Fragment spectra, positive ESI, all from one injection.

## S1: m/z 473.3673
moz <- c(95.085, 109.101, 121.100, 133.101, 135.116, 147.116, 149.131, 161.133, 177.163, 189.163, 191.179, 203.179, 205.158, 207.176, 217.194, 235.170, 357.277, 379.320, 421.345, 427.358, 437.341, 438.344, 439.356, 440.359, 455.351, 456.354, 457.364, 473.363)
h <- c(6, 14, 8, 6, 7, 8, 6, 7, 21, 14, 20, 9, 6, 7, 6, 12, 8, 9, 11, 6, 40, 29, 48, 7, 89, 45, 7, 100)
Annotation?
Fragments with one fitting formula: 109.101 C8H13+, 95.085 C7H11+. Formula: undetermined. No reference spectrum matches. Retention 478 s.

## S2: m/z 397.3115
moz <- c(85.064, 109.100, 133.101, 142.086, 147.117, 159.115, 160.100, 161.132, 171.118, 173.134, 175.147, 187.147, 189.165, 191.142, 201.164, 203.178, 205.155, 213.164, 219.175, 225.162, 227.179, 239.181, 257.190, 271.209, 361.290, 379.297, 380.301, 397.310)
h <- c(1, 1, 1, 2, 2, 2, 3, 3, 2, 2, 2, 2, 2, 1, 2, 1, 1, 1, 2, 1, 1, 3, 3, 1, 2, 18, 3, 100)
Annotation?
Composition C27H41O2+; not identified further. This scan alone may not settle the call. Retention 478 s.

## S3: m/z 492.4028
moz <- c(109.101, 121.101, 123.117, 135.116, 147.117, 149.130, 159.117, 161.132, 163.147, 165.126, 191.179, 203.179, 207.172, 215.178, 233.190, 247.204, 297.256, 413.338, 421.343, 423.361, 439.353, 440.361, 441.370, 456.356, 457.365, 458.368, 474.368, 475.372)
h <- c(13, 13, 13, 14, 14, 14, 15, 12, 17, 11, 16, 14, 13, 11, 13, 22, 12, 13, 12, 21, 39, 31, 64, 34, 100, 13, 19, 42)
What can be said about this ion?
Precursor loses H2O + NH3 to 457.365. Tentative composition C30H54NO4+. This scan alone may not settle the call. Retention 479 s.

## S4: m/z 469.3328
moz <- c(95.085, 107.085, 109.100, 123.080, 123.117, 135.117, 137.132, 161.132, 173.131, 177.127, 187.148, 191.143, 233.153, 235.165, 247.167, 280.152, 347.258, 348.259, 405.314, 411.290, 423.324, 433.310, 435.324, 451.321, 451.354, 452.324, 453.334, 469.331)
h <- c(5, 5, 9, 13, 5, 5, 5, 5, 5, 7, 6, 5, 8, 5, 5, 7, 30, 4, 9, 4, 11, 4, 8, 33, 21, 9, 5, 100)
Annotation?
Precursor loses H2O to 451.321, 2 H2O to 433.310. Composition C30H45O4+; not identified further. This scan alone may not settle the call. Retention 480 s.

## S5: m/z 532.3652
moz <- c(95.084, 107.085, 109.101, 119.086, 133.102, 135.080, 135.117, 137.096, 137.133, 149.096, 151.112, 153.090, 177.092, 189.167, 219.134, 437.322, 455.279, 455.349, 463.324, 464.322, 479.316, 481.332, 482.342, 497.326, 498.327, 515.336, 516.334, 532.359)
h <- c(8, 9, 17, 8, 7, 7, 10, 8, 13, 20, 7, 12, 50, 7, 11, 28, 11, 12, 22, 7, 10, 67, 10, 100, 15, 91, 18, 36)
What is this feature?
Tentative composition C31H50NO6+. Confidence 0.78. Retention 480 s.

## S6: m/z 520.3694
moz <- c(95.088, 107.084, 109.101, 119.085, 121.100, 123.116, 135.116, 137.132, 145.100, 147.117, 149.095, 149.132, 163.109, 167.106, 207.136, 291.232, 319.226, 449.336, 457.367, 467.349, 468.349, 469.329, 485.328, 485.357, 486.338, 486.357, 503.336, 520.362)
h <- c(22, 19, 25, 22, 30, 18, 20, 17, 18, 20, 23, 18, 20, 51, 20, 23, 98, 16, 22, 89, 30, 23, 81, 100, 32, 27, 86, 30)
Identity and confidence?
Fragments with one fitting formula: 119.085 C9H11+, 109.101 C8H13+. Formula: undetermined. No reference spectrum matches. Retention 482 s.

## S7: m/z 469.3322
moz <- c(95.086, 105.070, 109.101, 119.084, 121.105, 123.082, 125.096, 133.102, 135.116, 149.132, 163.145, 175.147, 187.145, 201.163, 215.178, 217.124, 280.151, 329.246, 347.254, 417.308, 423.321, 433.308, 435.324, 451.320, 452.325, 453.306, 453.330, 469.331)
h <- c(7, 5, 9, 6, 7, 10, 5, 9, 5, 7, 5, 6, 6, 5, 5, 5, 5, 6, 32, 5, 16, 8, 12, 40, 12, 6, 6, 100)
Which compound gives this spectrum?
Precursor loses H2O to 451.320. Composition C30H45O4+; not identified further. This scan alone may not settle the call. Retention 482 s.

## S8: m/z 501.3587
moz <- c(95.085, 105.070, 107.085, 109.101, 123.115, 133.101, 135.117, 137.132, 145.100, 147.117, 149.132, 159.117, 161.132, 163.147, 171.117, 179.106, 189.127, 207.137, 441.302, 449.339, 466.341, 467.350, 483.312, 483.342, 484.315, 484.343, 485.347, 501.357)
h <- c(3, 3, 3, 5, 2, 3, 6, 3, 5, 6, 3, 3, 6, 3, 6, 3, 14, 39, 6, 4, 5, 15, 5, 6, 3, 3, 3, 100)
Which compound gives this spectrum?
Tentative composition C31H49O5+. Confidence 0.73. Retention 483 s.

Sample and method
Source given for the study: eudicotyledons
MS platform: Maxis II q-TOF
Preparation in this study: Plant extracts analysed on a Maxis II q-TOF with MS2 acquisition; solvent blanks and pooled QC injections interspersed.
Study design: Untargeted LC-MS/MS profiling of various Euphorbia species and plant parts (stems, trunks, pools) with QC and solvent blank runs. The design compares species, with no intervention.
Title: Various plant parts
